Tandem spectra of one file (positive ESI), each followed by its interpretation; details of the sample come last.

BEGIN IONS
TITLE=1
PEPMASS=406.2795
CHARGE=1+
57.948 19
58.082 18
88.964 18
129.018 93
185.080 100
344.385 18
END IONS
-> C20H40NO7+; most likely C20H36O7 as [M+NH4]+. No structure assigned. This scan alone may not settle the call. Observed at 13.8 min.
Peak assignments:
  m/z 185.080 C9H13O4+
  m/z 129.018 C5H5O4+
Chance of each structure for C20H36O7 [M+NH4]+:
  CCCCCCOC(=O)C(O)(CC(=O)OCCCC)CC(=O)OCCCC 0.25
  CCCCCCOC(=O)CC(O)(CC(=O)OCCCC)C(=O)OCCCC (in silico) 0.13
  tributyl 2-ethoxypropane-1,2,3-tricarboxylate, CCCCOC(=O)CC(CC(=O)OCCCC)(OCC)C(=O)OCCCC 0.03
  none of these 0.59

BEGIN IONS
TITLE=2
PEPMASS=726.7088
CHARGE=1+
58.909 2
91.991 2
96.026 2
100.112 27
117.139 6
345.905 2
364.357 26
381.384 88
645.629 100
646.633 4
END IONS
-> Low-mass fragments fit 117.139 C6H17N2+, 100.112 C6H14N+. Ranked ion formulas (unconfirmed): C44H92N3O4+ (score 0.43, explains 80%). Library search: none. Observed at 13.8 min.

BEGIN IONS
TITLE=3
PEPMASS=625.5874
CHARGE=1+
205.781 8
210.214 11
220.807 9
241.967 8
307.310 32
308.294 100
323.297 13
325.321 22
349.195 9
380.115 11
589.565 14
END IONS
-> [M+H]+ of C38H76N2O4; a weak lead is CCCCCCC(O)CCCCCCCCCCC(=O)NCCNC(=O)CCCCCCCCCCC(O)CCCCCC or something close to it. Observed at 13.8 min.
Peak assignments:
  m/z 589.565 C38H73N2O2+ loss of 2 H2O
  m/z 325.321 C20H41N2O+
  m/z 308.294 C20H38NO+
  m/z 307.310 C20H39N2+
Chance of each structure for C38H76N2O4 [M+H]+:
  CCCCCCC(O)CCCCCCCCCCC(=O)NCCNC(=O)CCCCCCCCCCC(O)CCCCCC 0.52
  none of these 0.48

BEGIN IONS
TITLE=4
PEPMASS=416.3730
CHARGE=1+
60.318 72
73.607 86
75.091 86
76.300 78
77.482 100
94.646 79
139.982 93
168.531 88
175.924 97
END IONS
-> Tentative composition C24H50NO4+. This scan alone may not settle the call. Some main peaks are unassigned, so the spectrum may be mixed. Observed at 13.8 min.

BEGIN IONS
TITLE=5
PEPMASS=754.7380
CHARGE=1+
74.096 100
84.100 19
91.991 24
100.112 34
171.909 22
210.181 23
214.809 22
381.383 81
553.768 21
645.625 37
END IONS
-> Low-mass fragments fit 100.112 C6H14N+, 74.096 C4H12N+. No formula scored well. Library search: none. Observed at 13.9 min.

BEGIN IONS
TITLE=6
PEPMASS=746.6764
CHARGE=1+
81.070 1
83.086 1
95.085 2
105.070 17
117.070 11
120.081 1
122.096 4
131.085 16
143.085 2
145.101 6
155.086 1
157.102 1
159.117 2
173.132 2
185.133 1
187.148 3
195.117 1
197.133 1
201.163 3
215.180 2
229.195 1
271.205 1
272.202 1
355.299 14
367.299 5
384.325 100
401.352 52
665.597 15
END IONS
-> Low-mass fragments fit 145.101 C11H13+, 131.085 C10H11+, 117.070 C9H9+, 105.070 C8H9+. Ranked ion formulas (unconfirmed): C46H88N3O4+ (score 0.43, explains 98%). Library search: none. Observed at 13.9 min.

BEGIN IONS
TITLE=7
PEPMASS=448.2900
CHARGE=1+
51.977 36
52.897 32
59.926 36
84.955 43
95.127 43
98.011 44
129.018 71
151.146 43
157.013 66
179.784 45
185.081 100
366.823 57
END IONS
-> Tentative composition C22H42NO8+. Some main peaks are unassigned, so the spectrum may be mixed. Observed at 14.0 min.

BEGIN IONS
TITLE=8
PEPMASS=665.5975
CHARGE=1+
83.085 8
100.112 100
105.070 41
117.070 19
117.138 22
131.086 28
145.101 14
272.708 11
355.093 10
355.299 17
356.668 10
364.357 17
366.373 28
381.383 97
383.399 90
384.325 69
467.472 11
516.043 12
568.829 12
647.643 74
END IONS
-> Low-mass fragments fit 145.101 C11H13+, 131.086 C10H11+, 117.138 C6H17N2+, 117.070 C9H9+, 105.070 C8H9+, 100.112 C6H14N+, 83.085 C6H11+. Ranked ion formulas (unconfirmed): C44H77N2O2+ (score 0.47, explains 73%). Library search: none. Observed at 14.0 min.

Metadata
Organism: Homo sapiens
Instrument: Thermo Q Exactive Orbitrap
Strain: A549
Time: 24 hours
Genotype: wild type
Method: reversed phase C30, positive mode
Material: lung cancer cells
Treatment: 13C3 serine tracer
Study: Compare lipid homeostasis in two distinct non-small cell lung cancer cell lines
